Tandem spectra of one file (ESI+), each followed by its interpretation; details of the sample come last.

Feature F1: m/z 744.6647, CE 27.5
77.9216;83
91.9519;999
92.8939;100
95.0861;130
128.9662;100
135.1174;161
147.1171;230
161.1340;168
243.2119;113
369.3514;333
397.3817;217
Ion formula C51H86NO2+; adduct and structure open. Likely class: Steroids and steroid derivatives. (p = 0.99). Observed at 21.7 min.
Fragment ions: 397.3817 C29H49+; 369.3514 C27H45+; 243.2119 C18H27+; 161.1340 C12H17+; 147.1171 C11H15+; 135.1174 C10H15+; 95.0861 C7H11+

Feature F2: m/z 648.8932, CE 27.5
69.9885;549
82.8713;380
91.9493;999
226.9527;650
Reads as inorganic or metal-containing ion. (p = 0.65). Observed at 25.0 min.

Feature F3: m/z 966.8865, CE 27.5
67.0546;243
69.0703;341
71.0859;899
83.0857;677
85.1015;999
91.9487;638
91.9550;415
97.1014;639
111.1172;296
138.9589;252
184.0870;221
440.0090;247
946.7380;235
Small ions: 111.1172 C8H15+, 97.1014 C7H13+, 85.1015 C6H13+, 83.0857 C6H11+, 71.0859 C5H11+, 69.0703 C5H9+, 67.0546 C5H7+. Observed at 21.8 min.

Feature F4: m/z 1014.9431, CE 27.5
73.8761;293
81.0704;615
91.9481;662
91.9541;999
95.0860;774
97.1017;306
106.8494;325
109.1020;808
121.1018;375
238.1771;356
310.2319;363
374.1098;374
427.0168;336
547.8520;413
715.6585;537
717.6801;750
Tentative composition C65H124NO6+. Likely class: Glycerolipids. (p = 0.78). Observed at 22.3 min.
Fragment ions: 717.6801 C47H89O4+; 715.6585 C47H87O4+; 121.1018 C9H13+; 109.1020 C8H13+; 97.1017 C7H13+; 95.0860 C7H11+; 81.0704 C6H9+

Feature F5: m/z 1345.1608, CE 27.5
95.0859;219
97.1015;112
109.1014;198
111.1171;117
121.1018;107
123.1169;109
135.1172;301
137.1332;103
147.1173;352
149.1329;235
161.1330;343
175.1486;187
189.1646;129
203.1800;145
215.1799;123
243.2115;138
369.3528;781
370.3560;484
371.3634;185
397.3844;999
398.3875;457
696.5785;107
Small ions: 161.1330 C12H17+, 149.1329 C11H17+, 147.1173 C11H15+, 137.1332 C10H17+, 135.1172 C10H15+, 123.1169 C9H15+, 121.1018 C9H13+, 111.1171 C8H15+, 109.1014 C8H13+, 97.1015 C7H13+, 95.0859 C7H11+. The spectrum may be mixed. Observed at 21.7 min.

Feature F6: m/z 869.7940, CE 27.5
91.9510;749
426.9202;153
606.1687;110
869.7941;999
Tentative composition C55H106NaO5+. This ion alone may not settle the call. Much of the strong signal is not assigned to this ion. Observed at 21.9 min.

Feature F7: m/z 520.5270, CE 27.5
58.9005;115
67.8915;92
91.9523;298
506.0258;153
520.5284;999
Reads as inorganic or metal-containing ion. (p = 0.65). Observed at 35.0 min.

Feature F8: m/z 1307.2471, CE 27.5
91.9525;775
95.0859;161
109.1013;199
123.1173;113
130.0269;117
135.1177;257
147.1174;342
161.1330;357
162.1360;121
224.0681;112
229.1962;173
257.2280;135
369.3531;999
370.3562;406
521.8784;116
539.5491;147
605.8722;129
Small ions: 161.1330 C12H17+, 147.1174 C11H15+, 135.1177 C10H15+, 123.1173 C9H15+, 109.1013 C8H13+, 95.0859 C7H11+. Observed at 22.4 min.

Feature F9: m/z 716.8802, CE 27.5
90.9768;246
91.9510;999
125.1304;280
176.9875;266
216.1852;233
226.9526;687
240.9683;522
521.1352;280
Likely salt cluster ion: C11H12O20Na11+. (p = 0.60). Observed at 26.9 min.

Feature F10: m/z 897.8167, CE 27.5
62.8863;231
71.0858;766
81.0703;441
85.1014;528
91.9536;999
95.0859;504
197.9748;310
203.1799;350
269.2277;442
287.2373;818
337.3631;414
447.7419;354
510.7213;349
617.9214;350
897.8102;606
Small ions: 95.0859 C7H11+, 85.1014 C6H13+, 81.0703 C6H9+, 71.0858 C5H11+. Observed at 21.8 min.

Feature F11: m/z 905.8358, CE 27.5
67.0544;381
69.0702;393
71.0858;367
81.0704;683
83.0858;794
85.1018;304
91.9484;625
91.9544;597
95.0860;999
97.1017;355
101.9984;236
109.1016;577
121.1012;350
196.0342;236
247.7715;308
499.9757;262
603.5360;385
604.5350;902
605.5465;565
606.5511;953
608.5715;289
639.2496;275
Ion formula C57H110NO6+; adduct and structure open. The selected precursor is its M+1 isotope peak. (p = 0.98). Observed at 21.7 min.

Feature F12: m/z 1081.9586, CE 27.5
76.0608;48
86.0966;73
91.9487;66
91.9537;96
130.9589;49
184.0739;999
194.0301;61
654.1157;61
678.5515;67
Tentative composition C65H130N2O7P+. This scan alone may not settle the call. (p = 0.69). Observed at 21.8 min.
Fragment ions: 184.0739 C5H15NO4P+; 86.0966 C5H12N+

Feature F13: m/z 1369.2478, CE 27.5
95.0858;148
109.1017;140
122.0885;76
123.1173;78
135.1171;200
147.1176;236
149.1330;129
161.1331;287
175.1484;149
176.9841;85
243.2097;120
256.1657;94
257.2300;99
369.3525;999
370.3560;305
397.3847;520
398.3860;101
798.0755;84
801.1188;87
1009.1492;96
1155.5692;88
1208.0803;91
Small ions: 161.1331 C12H17+, 149.1330 C11H17+, 147.1176 C11H15+, 135.1171 C10H15+, 123.1173 C9H15+, 109.1017 C8H13+, 95.0858 C7H11+. Observed at 21.7 min.

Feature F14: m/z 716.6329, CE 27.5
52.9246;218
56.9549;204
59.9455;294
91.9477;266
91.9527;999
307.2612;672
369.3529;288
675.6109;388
Tentative composition C49H82NO2+. Much of the strong signal is not assigned to this ion. Observed at 22.3 min.

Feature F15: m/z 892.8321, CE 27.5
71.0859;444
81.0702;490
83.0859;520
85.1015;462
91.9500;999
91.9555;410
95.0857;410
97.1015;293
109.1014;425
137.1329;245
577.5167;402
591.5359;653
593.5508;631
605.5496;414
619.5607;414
Ion formula C56H110NO6+; adduct and structure open. (p = 1.00). Observed at 21.7 min.
Fragment ions: 605.5496 C39H73O4+; 593.5508 C38H73O4+; 591.5359 C38H71O4+; 577.5167 C37H69O4+; 137.1329 C10H17+; 109.1014 C8H13+; 97.1015 C7H13+; 95.0857 C7H11+; 85.1015 C6H13+; 83.0859 C6H11+; 81.0702 C6H9+; 71.0859 C5H11+

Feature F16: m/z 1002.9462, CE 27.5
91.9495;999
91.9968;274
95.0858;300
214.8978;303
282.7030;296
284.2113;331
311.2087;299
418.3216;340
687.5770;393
Ion formula C64H124NO6+; adduct and structure open. This scan alone may not settle the call. Observed at 22.4 min.

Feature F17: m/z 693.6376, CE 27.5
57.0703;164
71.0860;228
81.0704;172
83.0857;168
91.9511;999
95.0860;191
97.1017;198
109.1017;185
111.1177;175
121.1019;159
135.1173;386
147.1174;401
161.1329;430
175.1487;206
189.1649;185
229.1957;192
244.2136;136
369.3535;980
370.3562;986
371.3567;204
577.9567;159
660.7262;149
Tentative composition C47H82NO2+. The selected precursor is its M+1 isotope peak. (p = 0.78). Observed at 21.7 min.

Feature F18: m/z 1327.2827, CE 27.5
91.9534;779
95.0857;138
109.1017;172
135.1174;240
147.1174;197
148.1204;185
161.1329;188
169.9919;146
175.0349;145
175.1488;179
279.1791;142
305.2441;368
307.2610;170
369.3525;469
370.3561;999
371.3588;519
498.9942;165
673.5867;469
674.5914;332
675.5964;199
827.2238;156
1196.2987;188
Small ions: 161.1329 C12H17+, 147.1174 C11H15+, 135.1174 C10H15+, 109.1017 C8H13+, 95.0857 C7H11+. Observed at 22.4 min.

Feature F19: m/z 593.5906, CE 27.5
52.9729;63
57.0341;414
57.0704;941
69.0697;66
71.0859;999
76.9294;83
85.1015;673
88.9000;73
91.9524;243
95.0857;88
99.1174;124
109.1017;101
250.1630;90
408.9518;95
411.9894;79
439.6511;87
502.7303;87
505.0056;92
Small ions: 109.1017 C8H13+, 99.1174 C7H15+, 95.0857 C7H11+, 85.1015 C6H13+, 71.0859 C5H11+, 69.0697 C5H9+, 57.0704 C4H9+, 57.0341 C3H5O+. Tentative formulas, best first: C39H77O3+, score 0.31. Observed at 22.5 min.

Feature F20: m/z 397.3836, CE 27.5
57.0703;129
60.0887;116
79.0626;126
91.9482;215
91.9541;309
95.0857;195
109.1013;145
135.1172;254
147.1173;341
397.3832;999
Tentative composition C29H49+. (p = 0.59). Observed at 22.3 min.
Fragment ions: 397.3832 precursor; 147.1173 C11H15+; 135.1172 C10H15+; 109.1013 C8H13+; 95.0857 C7H11+; 57.0703 C4H9+

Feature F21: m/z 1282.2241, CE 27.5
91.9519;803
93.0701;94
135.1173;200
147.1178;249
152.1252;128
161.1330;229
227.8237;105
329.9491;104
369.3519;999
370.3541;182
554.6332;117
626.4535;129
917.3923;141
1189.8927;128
Small ions: 161.1330 C12H17+, 147.1178 C11H15+, 135.1173 C10H15+, 93.0701 C7H9+. Observed at 21.9 min.

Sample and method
Organism: Mus musculus
Instrument: Thermo Q Exactive Orbitrap
Material: blood plasma
Medium: high-fat diet
Treatment: dimethyl fumarate
Sample metadata: diet: HFD; sample source: Plasma; chromatography: Reversed phase; Thermo Acclaim C30 (150 x 2.1mm,3um)
Title: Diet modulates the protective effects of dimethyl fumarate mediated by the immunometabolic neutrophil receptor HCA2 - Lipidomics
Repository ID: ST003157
